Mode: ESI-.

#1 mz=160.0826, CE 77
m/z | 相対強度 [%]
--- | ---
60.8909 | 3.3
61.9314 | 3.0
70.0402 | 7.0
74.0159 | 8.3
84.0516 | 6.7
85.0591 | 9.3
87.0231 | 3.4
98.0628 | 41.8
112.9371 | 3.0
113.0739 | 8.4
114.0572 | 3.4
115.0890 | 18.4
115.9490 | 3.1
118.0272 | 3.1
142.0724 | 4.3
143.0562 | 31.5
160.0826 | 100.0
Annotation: Mass differences fit NH3 to 143.0562, H2O to 142.0724. tR 10.4 min.

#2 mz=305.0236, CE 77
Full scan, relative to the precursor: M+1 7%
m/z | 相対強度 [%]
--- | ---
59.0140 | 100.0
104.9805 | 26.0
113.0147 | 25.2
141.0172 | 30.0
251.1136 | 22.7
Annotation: Probably not a sample metabolite as such: salt cluster ion, C8H12O8Na3-. This scan alone may not settle the call. Confidence 0.95. tR 10.4 min.

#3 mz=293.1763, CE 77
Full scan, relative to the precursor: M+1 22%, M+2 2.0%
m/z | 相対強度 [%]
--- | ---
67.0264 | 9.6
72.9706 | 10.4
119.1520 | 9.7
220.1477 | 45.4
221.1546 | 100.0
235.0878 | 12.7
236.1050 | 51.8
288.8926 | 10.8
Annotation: Ranked ion formulas (unconfirmed): C17H25O4- 0.87. tR 10.4 min.

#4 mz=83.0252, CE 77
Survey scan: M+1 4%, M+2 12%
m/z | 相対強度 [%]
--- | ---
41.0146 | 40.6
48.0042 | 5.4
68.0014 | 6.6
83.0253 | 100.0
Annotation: C3H3N2O-; most likely C3H4N2O as [M-H]-. No structure assigned. Confidence 0.78. tR 10.4 min.
Structure candidates for C3H4N2O [M-H]-, most likely first: 1,3-Dihydroimidazol-2-one, O=c1[nH]cc[nH]1, p=0.28; Cyanoacetamide, N#CCC(N)=O, p=0.04; something else, p=0.68
Assigned peaks: 68.0014: C2N2O-•; 83.0253: C3H3N2O- precursor

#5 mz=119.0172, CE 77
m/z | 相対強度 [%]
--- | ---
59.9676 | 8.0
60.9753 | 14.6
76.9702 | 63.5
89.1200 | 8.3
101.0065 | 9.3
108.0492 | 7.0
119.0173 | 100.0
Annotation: Ion formula probably C4H7O2S-. Confidence 0.51. tR 10.4 min.
Assigned peaks: 60.9753: CHOS- loss of C3H6O; 76.9702: CHO2S- loss of C3H6; 101.0065: C4H5OS- loss of H2O; 119.0173: C4H7O2S- precursor

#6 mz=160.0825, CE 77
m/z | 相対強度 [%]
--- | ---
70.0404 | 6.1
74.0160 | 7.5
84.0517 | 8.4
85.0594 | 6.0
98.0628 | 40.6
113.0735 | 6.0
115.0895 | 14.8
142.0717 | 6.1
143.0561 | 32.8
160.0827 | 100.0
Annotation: Mass differences fit NH3 to 143.0561, H2O to 142.0717. tR 10.4 min.

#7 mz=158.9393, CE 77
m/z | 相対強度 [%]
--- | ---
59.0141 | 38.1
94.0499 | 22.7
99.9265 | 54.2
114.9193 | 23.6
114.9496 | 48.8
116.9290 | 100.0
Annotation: Reads as inorganic or metal-containing ion. Confidence 0.80. tR 10.4 min.

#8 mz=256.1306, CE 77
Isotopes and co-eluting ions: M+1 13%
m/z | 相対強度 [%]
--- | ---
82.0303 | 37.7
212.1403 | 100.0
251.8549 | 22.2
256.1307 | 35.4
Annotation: Ion formula probably C11H18N3O4-. Confidence 0.83. tR 10.4 min.
Structure candidates for C11H19N3O4 [M-H]-, most likely first: PyroGlu-Lys, NCCCCC(NC(=O)C1CCC(=O)N1)C(=O)O, p=0.40; CC(C)CC(N)C(=O)C1(N)CC(=O)CN1C(=O)O, p=0.04; something else, p=0.56
Assigned peaks: 82.0303: C4H4NO- loss of C7H14N2O3; 212.1403: C10H18N3O2- loss of CO2; 256.1307: C11H18N3O4- precursor

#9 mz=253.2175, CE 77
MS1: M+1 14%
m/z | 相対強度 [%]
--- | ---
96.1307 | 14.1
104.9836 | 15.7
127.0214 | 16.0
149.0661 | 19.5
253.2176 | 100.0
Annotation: The ion is C16H29O2-. tR 10.5 min.

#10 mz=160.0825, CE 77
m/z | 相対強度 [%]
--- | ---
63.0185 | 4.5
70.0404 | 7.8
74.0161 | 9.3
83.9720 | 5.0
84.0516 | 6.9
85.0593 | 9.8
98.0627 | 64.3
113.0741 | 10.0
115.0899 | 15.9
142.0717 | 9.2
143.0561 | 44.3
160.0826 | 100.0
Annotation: Mass differences fit NH3 to 143.0561, H2O to 142.0717. tR 10.5 min.

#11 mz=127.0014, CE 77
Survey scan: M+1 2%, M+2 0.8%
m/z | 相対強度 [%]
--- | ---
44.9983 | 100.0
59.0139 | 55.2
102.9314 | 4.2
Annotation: Probably not a sample metabolite as such: salt cluster ion, C3H4O4Na-. This scan alone may not settle the call. Confidence 0.95. tR 10.5 min.

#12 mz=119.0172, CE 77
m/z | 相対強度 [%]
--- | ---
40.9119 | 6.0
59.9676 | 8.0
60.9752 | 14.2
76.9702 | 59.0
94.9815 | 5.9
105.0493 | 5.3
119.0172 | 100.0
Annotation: Ion formula probably C4H7O2S-. Likely class: Sulfonyls. Confidence 0.51. The spectrum may be mixed. tR 10.5 min.
Assigned peaks: 60.9752: CHOS- loss of C3H6O; 76.9702: CHO2S- loss of C3H6; 119.0172: C4H7O2S- precursor

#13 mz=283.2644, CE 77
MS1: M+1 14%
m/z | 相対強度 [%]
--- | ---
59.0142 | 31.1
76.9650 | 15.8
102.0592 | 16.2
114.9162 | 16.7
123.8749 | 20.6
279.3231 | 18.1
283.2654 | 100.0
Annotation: C18H35O2-; most likely C18H36O2 as [M-H]-. No structure assigned. tR 10.5 min.

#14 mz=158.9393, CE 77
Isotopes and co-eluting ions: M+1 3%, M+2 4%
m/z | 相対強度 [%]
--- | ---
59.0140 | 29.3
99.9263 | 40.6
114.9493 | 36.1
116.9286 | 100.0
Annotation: Reads as inorganic or metal-containing ion. Confidence 0.80. tR 10.5 min.

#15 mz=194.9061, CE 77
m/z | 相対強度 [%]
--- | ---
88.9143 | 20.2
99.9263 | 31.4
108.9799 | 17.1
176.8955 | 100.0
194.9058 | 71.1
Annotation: Reads as inorganic or metal-containing ion. Confidence 0.65. tR 10.5 min.

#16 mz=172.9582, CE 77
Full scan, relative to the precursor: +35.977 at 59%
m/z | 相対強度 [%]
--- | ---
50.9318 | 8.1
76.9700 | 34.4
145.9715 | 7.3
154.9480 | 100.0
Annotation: Reads as inorganic or metal-containing ion. Confidence 0.65. tR 10.5 min.

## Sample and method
Source: Escherichia coli
Acquired on: Thermo Orbitrap Exploris 240
Preparation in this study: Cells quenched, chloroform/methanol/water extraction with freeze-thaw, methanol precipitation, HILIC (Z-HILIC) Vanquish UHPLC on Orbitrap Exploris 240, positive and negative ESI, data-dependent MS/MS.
Material: bacterial cell pellet
Time: 2 h
Dose: 4x MIC
Strain: clinical isolate
Title: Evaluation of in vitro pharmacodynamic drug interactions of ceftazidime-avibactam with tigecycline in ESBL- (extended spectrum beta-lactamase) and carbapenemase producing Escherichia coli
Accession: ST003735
